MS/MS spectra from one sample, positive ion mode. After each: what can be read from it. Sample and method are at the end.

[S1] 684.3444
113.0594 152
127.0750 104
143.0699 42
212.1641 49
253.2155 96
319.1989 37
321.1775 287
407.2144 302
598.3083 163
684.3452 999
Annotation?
Fragments with one fitting formula: 143.0699 C7H11O3+, 127.0750 C7H11O2+, 113.0594 C6H9O2+. RT = 5.6 min

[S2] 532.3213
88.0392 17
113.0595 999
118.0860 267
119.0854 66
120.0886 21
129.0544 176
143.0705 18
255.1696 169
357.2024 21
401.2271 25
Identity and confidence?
Best ion formula, uncertain: C25H46N3O9+. (p = 0.51). RT = 4.5 min

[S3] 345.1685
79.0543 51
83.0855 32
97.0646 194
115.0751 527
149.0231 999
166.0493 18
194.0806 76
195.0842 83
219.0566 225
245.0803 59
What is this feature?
Best ion formula, uncertain: C20H25O5+. (p = 0.80). RT = 5.2 min

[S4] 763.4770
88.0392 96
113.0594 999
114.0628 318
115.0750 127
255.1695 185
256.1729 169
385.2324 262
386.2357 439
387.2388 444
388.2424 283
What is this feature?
Fragments with one fitting formula: 115.0750 C6H11O2+, 113.0594 C6H9O2+, 88.0392 C3H6NO2+. RT = 5.3 min

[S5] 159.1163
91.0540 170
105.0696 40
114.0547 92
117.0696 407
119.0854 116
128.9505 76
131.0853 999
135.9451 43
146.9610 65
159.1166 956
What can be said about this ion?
Precursor loses C2H4 to 131.0853, C3H6 to 117.0696, C5H8 to 91.0540. Best ion formula, uncertain: C12H15+. (p = 0.87). RT = 4.0 min

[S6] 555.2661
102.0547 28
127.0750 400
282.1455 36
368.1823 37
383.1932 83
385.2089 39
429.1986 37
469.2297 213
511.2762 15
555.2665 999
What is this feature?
Likely formula C28H40N2O8 ([M+Na]+, ion C28H40N2NaO8+). Likely class: Carboxylic acids and derivatives. This ion alone may not settle the call. (p = 0.73). RT = 5.3 min

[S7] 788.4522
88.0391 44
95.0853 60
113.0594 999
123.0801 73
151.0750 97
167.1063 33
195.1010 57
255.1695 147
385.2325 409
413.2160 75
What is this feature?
Fragments with one fitting formula: 123.0801 C8H11O+, 113.0594 C6H9O2+, 95.0853 C7H11+. RT = 5.6 min

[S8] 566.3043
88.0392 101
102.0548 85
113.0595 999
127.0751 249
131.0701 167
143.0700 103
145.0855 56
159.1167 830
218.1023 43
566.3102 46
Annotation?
Fragments with one fitting formula: 159.1167 C12H15+, 127.0751 C7H11O2+, 113.0595 C6H9O2+. Formula candidates: C28H44N3O9+, score 0.13. RT = 4.9 min

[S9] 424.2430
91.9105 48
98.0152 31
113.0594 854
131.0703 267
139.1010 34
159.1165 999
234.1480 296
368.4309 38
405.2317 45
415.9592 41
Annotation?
Best ion formula, uncertain: C21H34N3O6+. (p = 0.51). RT = 4.3 min.
Candidates for C21H30N2O6 [M+NH4]+, with the chance of each: C=C(C)C(=O)OCCOC(=O)NC(C)(C)c1cccc(C(C)(C)NC(=O)OC)c1 14% | other 86%

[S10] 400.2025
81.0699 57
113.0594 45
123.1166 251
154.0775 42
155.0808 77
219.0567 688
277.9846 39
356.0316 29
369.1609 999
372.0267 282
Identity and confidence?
Precursor loses CH5N to 369.1609. Fragments with one fitting formula: 123.1166 C9H15+, 81.0699 C6H9+. Formula candidates: C22H27FN3O3+, score 0.36. RT = 4.7 min

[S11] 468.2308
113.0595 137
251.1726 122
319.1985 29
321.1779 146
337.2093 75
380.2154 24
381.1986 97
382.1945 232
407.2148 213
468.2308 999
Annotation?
Likely formula C20H35N3O8 ([M+Na]+, ion C20H35N3NaO8+). Likely class: Carboxylic acids and derivatives. (p = 0.87). RT = 3.8 min

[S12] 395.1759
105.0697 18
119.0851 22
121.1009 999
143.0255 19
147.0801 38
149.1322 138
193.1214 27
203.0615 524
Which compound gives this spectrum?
Best ion formula, uncertain: C24H28O3P+. This ion alone may not settle the call. (p = 0.75). RT = 4.7 min

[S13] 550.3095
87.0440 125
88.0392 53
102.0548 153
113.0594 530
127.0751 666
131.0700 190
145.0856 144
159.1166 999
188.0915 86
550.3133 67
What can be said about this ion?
Likely formula C28H40N2O8 ([M+NH4]+, ion C28H44N3O8+). Likely class: Carboxylic acids and derivatives. (p = 0.77). RT = 5.1 min.
Candidates for C28H40N2O8 [M+NH4]+, with the chance of each: C=C(C)C(=O)OCC(C)OC(=O)NC(C)(C)c1cccc(C(C)(C)NC(=O)OC(C)COC(=O)C(=C)C)c1 18% | C=C(C)C(=O)OCCCOC(=O)NC(C)(C)c1cccc(C(C)(C)NC(=O)OCCCOC(=O)C(=C)C)c1 (in silico) 11% | other 71%

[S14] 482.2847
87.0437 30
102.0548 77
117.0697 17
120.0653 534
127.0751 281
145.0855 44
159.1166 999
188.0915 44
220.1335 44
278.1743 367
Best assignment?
Fragments with one fitting formula: 159.1166 C12H15+, 127.0751 C7H11O2+, 120.0653 C4H10NO3+. Formula candidates: C24H40N3O7+, score 0.54. If right, neutral C24H39N3O7, [M+H]+. RT = 4.2 min

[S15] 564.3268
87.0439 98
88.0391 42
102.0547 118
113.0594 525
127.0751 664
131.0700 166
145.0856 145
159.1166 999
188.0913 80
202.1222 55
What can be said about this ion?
Fragments with one fitting formula: 159.1166 C12H15+, 127.0751 C7H11O2+, 113.0594 C6H9O2+. Formula candidates: C29H46N3O8+, score 0.54; C27H51NO9P+, score 0.30. If right, neutral C29H45N3O8, [M+H]+. RT = 5.1 min

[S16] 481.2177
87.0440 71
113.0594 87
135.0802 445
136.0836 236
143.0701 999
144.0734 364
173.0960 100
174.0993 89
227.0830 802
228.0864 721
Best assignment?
Fragments with one fitting formula: 143.0701 C7H11O3+, 135.0802 C9H11O+, 113.0594 C6H9O2+. RT = 4.9 min

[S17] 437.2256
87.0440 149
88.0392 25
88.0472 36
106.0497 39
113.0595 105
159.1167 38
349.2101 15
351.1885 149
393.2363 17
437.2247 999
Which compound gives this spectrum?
Precursor loses CO2 to 393.2363. Fragments with one fitting formula: 113.0595 C6H9O2+, 106.0497 C3H8NO3+, 87.0440 C4H7O2+. RT = 3.8 min

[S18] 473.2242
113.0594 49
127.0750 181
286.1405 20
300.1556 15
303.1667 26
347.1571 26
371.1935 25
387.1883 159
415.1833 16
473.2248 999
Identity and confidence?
Fragments with one fitting formula: 127.0750 C7H11O2+, 113.0594 C6H9O2+. Formula candidates: C23H34N2NaO7+, score 0.45. RT = 4.0 min

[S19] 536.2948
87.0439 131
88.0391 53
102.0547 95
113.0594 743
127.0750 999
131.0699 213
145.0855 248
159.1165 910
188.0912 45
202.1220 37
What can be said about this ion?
Best ion formula, uncertain: C27H42N3O8+. (p = 0.59). RT = 5.1 min

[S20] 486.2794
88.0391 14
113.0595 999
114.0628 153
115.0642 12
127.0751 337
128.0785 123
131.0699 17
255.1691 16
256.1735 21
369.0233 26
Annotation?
Fragments with one fitting formula: 127.0751 C7H11O2+, 113.0595 C6H9O2+. RT = 4.9 min

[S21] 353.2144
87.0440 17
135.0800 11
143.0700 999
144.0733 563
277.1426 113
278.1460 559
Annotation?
Best ion formula, uncertain: C19H30NO5+. The selected precursor is its M+1 isotope peak. RT = 4.2 min

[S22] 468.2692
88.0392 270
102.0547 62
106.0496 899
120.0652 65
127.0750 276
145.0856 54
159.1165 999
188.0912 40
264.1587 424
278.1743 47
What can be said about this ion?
Fragments with one fitting formula: 159.1165 C12H15+, 127.0750 C7H11O2+, 106.0496 C3H8NO3+. Formula candidates: C23H38N3O7+, score 0.68. If right, neutral C23H37N3O7, [M+H]+. RT = 4.0 min

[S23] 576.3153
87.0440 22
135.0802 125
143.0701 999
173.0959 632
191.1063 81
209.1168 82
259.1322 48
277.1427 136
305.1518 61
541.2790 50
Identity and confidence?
Best ion formula, uncertain: C31H46NO9+. This ion alone may not settle the call. (p = 0.66). RT = 5.1 min

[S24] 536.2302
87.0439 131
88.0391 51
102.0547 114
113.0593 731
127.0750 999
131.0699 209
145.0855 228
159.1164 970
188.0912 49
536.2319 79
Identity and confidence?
Fragments with one fitting formula: 159.1164 C12H15+, 127.0750 C7H11O2+, 113.0593 C6H9O2+. Formula candidates: C27H38NO8S+, score 0.69; C23H38NO13+, score 0.23. RT = 5.1 min

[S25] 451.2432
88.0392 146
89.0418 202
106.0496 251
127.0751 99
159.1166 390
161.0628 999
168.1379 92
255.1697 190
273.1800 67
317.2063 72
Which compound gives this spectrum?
Fragments with one fitting formula: 159.1166 C12H15+, 106.0496 C3H8NO3+, 88.0392 C3H6NO2+. RT = 4.0 min

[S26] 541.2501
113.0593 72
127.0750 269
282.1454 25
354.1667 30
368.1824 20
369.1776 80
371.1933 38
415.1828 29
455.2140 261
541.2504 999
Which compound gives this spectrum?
Fragments with one fitting formula: 127.0750 C7H11O2+, 113.0593 C6H9O2+. Formula candidates: C27H38N2NaO8+, score 0.13. RT = 5.1 min

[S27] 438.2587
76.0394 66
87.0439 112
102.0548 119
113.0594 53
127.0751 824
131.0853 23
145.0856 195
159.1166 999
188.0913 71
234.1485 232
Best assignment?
Fragments with one fitting formula: 159.1166 C12H15+, 145.0856 C7H13O3+, 127.0751 C7H11O2+. Formula candidates: C22H36N3O6+, score 0.67; C20H41NO7P+, score 0.08. If right, neutral C22H35N3O6, [M+H]+. RT = 4.5 min

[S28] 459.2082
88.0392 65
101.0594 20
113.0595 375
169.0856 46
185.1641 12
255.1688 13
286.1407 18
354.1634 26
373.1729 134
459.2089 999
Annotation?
Fragments with one fitting formula: 113.0595 C6H9O2+, 101.0594 C5H9O2+, 88.0392 C3H6NO2+. RT = 3.8 min

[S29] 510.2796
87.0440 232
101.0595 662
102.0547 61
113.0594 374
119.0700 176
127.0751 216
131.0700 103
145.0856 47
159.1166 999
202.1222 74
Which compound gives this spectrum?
Best ion formula, uncertain: C25H40N3O8+. (p = 0.80). RT = 4.6 min

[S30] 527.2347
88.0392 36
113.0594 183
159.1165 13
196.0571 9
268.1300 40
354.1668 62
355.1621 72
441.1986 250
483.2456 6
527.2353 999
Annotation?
[M+Na]+ of C26H36N2O8; best candidate, uncertain: C=C(C)C(=O)OCCOC(=O)NC(C)(C)c1cccc(C(C)(C)NC(=O)OCCOC(=O)C(=C)C)c1. Likely class: Carboxylic acids and derivatives. This ion alone may not settle the call. (p = 0.51). RT = 4.9 min

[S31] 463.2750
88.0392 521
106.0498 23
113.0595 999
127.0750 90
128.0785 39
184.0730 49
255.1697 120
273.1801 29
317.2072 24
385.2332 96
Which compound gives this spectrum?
Fragments with one fitting formula: 127.0750 C7H11O2+, 113.0595 C6H9O2+, 88.0392 C3H6NO2+. Formula candidates: C20H39N4O8+, score 0.33. RT = 3.8 min

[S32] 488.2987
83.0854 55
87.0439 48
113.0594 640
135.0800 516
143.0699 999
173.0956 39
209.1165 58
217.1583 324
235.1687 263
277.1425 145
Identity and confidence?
Likely formula C28H38O6 ([M+NH4]+, ion C28H42NO6+). Likely class: Benzene and substituted derivatives. A better scan would help confirm this. (p = 0.82). RT = 5.5 min

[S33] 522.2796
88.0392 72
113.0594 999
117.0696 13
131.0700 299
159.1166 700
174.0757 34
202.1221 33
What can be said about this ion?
[M+NH4]+ of C26H36N2O8; best candidate, uncertain: C=C(C)C(=O)OCCOC(=O)NC(C)(C)c1cccc(C(C)(C)NC(=O)OCCOC(=O)C(=C)C)c1. Likely class: Carboxylic acids and derivatives. (p = 0.57). RT = 4.9 min.
Candidates for C26H36N2O8 [M+NH4]+, with the chance of each: C=C(C)C(=O)OCCOC(=O)NC(C)(C)c1cccc(C(C)(C)NC(=O)OCCOC(=O)C(=C)C)c1 57% | other 43%

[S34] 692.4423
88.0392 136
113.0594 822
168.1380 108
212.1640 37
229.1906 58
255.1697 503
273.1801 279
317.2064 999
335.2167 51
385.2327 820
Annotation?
Likely formula C32H58N4O11 ([M+NH4]+, ion C32H62N5O11+). Likely class: Carboxylic acids and derivatives. (p = 0.84). RT = 4.5 min

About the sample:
Source: Homo sapiens
Instrument: Q Exactive
Extract: methanol-water (1:1)
Clinical group: no disease reported
Material: tooth powder
Method: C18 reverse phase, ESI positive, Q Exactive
Dataset: phase2 1000 teeth
Repository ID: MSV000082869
